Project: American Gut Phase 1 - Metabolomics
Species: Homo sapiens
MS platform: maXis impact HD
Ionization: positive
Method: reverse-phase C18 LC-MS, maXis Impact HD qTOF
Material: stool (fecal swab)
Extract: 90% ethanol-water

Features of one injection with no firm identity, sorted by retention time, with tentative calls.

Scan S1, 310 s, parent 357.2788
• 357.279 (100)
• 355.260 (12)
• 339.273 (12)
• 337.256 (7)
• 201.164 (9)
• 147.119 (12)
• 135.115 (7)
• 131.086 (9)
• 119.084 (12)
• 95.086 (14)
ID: Ion formula C24H37O2+; adduct and structure open.

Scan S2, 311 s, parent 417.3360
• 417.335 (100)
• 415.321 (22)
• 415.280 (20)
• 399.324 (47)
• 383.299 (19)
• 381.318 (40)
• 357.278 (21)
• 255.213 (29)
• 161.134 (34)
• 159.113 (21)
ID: Ion formula C27H45O3+; adduct and structure open.

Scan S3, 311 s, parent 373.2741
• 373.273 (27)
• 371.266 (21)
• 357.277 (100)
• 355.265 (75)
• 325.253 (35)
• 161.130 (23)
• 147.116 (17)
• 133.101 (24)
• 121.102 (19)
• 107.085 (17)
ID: Ion formula C24H37O3+; adduct and structure open.

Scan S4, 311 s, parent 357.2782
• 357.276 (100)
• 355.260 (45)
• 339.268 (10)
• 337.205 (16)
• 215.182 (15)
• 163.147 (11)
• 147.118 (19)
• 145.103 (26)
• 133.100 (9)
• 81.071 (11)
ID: Tentative composition C24H37O2+.

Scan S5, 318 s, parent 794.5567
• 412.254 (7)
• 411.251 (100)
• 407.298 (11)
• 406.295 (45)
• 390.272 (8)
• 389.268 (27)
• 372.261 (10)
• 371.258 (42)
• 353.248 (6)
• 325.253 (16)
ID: Tentative composition C48H76NO8+. Another ion of the same compound would help confirm this. Estimated probability 0.76.
Peak assignments: 411.251 C26H35O4+; 406.295 C24H40NO4+; 389.268 C24H37O4+; 371.258 C24H35O3+; 353.248 C24H33O2+; 325.253 C23H33O+

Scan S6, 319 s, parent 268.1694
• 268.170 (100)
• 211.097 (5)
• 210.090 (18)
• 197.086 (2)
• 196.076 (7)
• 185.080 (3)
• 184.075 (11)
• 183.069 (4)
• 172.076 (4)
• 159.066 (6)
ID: Candidate ion formulas, none certain: C18H22NO+ (score 0.67, explains 45%). Under C18H22NO+: main product ions: 210.090 C14H12NO+, 196.076 C13H10NO+, 184.075 C12H10NO+, 172.076 C11H10NO+.

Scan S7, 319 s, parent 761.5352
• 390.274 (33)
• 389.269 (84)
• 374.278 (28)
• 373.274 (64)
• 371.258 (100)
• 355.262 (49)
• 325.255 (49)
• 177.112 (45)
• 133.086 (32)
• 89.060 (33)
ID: Small ions: 89.060 C4H9O2+. Commonly read as 89.060 (polyethylene glycol unit), though other structures fit.

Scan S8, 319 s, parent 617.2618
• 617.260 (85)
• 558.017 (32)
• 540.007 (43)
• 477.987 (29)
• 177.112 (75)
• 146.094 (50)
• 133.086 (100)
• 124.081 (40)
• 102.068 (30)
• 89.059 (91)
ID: Small ions: 89.059 C4H9O2+. Commonly read as 89.059 (polyethylene glycol unit), though other structures fit.

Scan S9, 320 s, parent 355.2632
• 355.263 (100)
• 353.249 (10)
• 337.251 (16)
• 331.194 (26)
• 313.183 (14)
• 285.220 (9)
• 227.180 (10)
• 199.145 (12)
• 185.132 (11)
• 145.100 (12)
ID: Tentative composition C24H35O2+.

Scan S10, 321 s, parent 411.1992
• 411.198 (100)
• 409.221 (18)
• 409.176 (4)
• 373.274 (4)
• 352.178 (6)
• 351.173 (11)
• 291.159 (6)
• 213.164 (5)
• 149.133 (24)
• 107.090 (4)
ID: Tentative composition C19H32NaO8+.

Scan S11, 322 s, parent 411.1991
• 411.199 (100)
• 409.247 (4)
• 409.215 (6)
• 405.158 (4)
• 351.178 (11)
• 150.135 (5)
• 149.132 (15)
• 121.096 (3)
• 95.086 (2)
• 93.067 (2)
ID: Tentative composition C19H32NaO8+.

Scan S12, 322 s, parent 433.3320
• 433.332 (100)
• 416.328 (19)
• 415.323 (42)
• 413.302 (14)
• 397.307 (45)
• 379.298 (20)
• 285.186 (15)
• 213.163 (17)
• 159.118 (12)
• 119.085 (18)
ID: Ion formula C27H45O4+; adduct and structure open.

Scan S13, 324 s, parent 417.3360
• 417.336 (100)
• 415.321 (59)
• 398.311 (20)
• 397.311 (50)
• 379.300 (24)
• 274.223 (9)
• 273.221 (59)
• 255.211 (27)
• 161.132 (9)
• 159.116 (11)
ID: C27H45O3+; most likely C27H44O3 as [M+H]+. No structure assigned.

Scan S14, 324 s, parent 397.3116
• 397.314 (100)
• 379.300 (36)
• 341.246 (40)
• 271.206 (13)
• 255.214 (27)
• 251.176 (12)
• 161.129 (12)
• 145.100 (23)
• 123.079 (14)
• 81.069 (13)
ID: Losses from the precursor: H2O to 379.300.

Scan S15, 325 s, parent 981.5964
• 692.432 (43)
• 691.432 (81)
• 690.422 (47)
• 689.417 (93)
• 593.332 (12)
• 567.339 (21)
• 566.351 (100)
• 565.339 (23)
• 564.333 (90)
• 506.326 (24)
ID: Tentative composition C46H92N2NaO14P2+. Another ion of the same compound would help confirm this. Estimated probability 0.57.
Peak assignments: 690.422 C33H67NNaO8P2+

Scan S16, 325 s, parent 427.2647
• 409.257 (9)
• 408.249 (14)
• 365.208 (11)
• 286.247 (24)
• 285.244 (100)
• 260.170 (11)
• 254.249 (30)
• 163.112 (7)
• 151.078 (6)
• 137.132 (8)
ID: Small ions: 163.112 C11H15O+, 137.132 C10H17+.

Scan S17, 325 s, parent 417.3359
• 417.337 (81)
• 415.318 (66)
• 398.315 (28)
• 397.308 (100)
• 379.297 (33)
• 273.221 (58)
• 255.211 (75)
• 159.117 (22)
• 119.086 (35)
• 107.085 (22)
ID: C27H45O3+; most likely C27H44O3 as [M+H]+. No structure assigned.

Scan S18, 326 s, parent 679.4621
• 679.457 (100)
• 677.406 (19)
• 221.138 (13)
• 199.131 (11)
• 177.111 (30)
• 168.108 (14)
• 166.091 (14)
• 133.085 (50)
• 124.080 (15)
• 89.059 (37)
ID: Small ions: 89.059 C4H9O2+. Commonly read as 89.059 (polyethylene glycol unit), though other structures fit.

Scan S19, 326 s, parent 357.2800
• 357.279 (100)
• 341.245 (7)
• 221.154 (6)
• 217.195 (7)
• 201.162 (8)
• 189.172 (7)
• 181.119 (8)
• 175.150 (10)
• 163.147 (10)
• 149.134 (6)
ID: Tentative composition C24H37O2+. May be an in-source fragment.

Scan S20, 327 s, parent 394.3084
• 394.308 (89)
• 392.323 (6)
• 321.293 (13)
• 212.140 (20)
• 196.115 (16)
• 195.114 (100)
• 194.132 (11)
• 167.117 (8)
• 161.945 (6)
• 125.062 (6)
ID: Candidate ion formulas, none certain: C20H45NO4P+ (score 0.21, explains 32%).

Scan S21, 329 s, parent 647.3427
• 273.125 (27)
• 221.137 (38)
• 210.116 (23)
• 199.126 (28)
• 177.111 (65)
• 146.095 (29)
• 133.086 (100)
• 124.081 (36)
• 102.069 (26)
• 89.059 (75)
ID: Unassigned.

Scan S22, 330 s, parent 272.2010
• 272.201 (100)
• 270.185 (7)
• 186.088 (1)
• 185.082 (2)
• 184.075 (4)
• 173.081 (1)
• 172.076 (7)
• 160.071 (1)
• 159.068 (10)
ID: Candidate ion formulas, none certain: C18H26NO+ (score 0.82, explains 55%). Top candidate: [M+H]+ of C18H25NO.

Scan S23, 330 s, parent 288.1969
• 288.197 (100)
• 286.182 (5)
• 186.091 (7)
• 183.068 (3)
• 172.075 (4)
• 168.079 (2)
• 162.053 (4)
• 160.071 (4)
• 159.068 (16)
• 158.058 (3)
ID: Tentative composition C18H26NO2+.

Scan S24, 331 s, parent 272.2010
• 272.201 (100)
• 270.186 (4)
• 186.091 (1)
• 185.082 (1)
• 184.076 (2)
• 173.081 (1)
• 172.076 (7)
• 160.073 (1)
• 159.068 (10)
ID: Tentatively 2-Nonylquinolin-4(1h)-One, CCCCCCCCCc1cc(=O)c2ccccc2[nH]1 (C18H25NO, [M+H]+). Likely class: Quinolines and derivatives. Estimated probability 0.65.
Peak assignments: 272.201 C18H26NO+ precursor; 186.091 C12H12NO+ (C6H14 lost); 172.076 C11H10NO+; 159.068 C10H9NO+•
Ranked candidates for C18H25NO [M+H]+: 2-Nonylquinolin-4(1h)-One, CCCCCCCCCc1cc(=O)c2ccccc2[nH]1 (0.65); 3-methyl-2-octyl-1H-quinolin-4-one, CCCCCCCCc1[nH]c2ccccc2c(=O)c1C (0.04); something else (0.31)

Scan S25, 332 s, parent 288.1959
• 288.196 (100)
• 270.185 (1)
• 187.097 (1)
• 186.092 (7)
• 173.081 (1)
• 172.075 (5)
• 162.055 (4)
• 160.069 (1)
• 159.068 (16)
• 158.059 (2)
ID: Ion formula C18H26NO2+; adduct and structure open. This scan alone may not settle the call. Estimated probability 0.93.
Peak assignments: 288.196 C18H26NO2+ precursor; 270.185 C18H24NO+ (H2O lost); 172.075 C11H10NO+; 162.055 C9H8NO2+; 159.068 C10H9NO+•; 158.059 C10H8NO+

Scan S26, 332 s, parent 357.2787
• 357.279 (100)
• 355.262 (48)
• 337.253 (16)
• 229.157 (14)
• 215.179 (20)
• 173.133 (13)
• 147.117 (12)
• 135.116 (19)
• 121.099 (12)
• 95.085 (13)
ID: Ion formula C24H37O2+; adduct and structure open.

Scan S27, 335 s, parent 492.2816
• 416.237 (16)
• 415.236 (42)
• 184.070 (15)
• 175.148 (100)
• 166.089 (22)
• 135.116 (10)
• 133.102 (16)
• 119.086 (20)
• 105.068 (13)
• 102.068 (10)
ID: Ion formula C23H42NO10+; adduct and structure open. This scan alone may not settle the call.

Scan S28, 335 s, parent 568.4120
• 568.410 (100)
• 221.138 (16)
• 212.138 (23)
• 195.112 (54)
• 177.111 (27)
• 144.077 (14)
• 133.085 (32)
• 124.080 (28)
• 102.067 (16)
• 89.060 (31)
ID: Small ions: 89.060 C4H9O2+. Commonly read as 89.060 (polyethylene glycol unit), though other structures fit.

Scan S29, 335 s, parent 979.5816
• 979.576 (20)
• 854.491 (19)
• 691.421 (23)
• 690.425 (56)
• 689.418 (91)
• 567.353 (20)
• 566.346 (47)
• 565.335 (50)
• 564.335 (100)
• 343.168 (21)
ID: Not annotated.

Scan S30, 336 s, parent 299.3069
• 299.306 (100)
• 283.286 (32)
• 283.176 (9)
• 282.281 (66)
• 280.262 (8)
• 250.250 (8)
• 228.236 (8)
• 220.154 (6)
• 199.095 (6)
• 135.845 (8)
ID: Ion formula C18H39N2O+; adduct and structure open. This scan alone may not settle the call.

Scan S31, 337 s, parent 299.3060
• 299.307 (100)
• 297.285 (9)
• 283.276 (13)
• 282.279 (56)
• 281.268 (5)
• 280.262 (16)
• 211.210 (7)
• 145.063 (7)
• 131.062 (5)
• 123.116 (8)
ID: Losses from the precursor: NH3 to 282.279. Candidate ion formulas, none certain: C18H39N2O+ (score 0.48, explains 19%). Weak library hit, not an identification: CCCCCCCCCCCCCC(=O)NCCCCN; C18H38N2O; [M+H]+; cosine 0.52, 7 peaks.

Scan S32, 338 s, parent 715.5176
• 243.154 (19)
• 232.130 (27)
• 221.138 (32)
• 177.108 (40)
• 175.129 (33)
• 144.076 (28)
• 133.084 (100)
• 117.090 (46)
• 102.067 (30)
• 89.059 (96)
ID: Tentative composition C36H75O13+. This scan alone may not settle the call.

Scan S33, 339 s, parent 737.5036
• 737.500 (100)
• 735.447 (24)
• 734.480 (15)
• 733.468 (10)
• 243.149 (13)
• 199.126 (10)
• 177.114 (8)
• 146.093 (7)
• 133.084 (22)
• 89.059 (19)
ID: Tentative composition C36H74NaO13+. Another ion of the same compound would help confirm this.

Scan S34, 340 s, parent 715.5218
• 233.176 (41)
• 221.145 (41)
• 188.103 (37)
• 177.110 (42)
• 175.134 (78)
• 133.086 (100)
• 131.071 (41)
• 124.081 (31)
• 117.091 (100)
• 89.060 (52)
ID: Tentative composition C36H75O13+.
